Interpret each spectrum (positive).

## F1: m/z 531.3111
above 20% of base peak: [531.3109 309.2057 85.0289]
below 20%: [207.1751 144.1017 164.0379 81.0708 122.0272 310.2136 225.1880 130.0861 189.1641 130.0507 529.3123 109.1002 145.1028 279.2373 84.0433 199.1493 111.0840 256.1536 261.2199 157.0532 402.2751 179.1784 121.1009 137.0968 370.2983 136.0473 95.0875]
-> By mass alone: 137.0968 C9H13O+, 130.0861 C6H12NO2+, 130.0507 C5H8NO3+, 85.0289 C4H5O2+. Retention 311 s.

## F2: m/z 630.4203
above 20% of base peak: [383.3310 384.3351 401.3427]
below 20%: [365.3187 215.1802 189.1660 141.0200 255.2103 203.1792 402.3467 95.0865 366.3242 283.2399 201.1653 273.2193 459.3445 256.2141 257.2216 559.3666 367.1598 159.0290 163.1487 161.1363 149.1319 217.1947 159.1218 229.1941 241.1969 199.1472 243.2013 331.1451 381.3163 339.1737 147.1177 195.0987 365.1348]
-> Ion C33H60NO10+, likely [M+NH4]+ of C33H56O10; structure open. Some main peaks are unassigned, so the spectrum may be mixed. Retention 315 s.

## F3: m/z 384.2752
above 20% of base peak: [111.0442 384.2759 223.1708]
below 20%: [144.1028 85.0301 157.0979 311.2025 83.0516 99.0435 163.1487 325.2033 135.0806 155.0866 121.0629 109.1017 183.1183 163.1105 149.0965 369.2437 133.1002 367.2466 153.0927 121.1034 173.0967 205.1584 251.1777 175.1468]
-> Tentatively the lipid CAR 14:2;O (C21H37NO5, [M+H]+). Retention 317 s.
Peak assignments: 99.0435 = C5H7O2+; 109.1017 = C8H13+; 111.0442 = C6H7O2+; 135.0806 = C9H11O+; 144.1028 = C7H14NO2+; 149.0965 = C10H13O+; 155.0866 = C12H11+; 163.1487 = C12H19+; 173.0967 = C12H13O+; 205.1584 = C14H21O+ loss of C7H17NO4; 223.1708 = C14H23O2+ loss of C7H15NO3; 384.2759 = precursor

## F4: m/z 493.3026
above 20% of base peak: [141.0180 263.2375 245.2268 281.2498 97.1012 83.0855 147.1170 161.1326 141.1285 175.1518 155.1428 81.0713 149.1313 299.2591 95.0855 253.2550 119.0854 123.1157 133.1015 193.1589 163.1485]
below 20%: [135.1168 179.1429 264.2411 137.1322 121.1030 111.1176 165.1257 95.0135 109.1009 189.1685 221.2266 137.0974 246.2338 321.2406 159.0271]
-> Ion C24H45O10+, likely [M+H]+ of C24H44O10; structure open. Retention 325 s.
Peak assignments: 83.0855 = C6H11+; 95.0135 = C5H3O2+; 95.0855 = C7H11+; 97.1012 = C7H13+; 109.1009 = C8H13+; 111.1176 = C8H15+; 119.0854 = C9H11+; 133.1015 = C10H13+; 135.1168 = C10H15+; 137.0974 = C9H13O+; 137.1322 = C10H17+; 141.0180 = C6H5O4+; 141.1285 = C9H17O+; 147.1170 = C11H15+; 155.1428 = C10H19O+; 161.1326 = C12H17+; 163.1485 = C12H19+; 179.1429 = C12H19O+; 193.1589 = C13H21O+; 221.2266 = C16H29+; 245.2268 = C18H29+; 263.2375 = C18H31O+; 299.2591 = C18H35O3+ loss of C6H10O7

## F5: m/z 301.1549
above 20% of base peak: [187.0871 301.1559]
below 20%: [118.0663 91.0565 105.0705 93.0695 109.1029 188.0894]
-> Ion C17H21N2O3+, likely [M+H]+ of C17H20N2O3; structure open. Retention 327 s.
Peak assignments: 93.0695 = C7H9+; 105.0705 = C8H9+ loss of C9H12N2O3; 118.0663 = C8H8N+ loss of C9H13NO3; 187.0871 = C11H11N2O+ loss of C6H10O2; 301.1559 = precursor

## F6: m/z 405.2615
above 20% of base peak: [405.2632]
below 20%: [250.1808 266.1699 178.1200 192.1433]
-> Tentative composition C22H38NaO5+. This scan alone may not settle the call. Retention 496 s.

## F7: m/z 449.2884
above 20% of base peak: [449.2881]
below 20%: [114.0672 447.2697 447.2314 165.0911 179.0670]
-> Tentative composition C24H42NaO6+. This ion alone may not settle the call. Retention 555 s.

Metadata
Organism or sample type: Homo sapiens
Instrument: maXis
Material: urine
Treatment: storage in fridge for 24 hours
Study: Urine Storage Study 5.16.22
Keywords: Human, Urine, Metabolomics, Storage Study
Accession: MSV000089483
